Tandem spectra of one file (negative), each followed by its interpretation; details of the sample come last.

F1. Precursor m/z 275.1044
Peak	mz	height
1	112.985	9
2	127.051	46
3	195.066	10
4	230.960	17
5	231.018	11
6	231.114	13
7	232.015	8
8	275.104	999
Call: C14H15N2O4-; most likely C14H16N2O4 as [M-H]-. No structure assigned. (p = 0.84). Energy setting: 10.
Peaks:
  275.104 C14H15N2O4- (precursor)
  231.114 C13H15N2O2- loss of CO2
  195.066 C10H11O4- loss of C4H4N2
  127.051 C5H7N2O2-
Structure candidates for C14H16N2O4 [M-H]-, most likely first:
  CC1(CCc2ccccc2)NC(=O)N(CC(=O)O)C1=O 0.21
  not listed 0.79

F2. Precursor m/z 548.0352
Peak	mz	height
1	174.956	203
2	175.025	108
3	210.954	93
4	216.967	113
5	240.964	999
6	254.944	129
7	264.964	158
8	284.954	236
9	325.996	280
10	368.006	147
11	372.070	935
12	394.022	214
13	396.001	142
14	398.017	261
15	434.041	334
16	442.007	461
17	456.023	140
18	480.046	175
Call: Candidate ion formulas, none certain: C19H18NO16S-, score 0.08. Energy setting: 15.

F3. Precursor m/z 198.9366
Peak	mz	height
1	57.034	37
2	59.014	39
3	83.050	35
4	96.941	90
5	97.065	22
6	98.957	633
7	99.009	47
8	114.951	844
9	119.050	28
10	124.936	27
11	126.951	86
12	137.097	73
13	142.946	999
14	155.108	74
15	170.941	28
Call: Reads as inorganic or metal-containing ion. (p = 0.80). Energy setting: 30.

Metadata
Source given for the study: Homo sapiens
Data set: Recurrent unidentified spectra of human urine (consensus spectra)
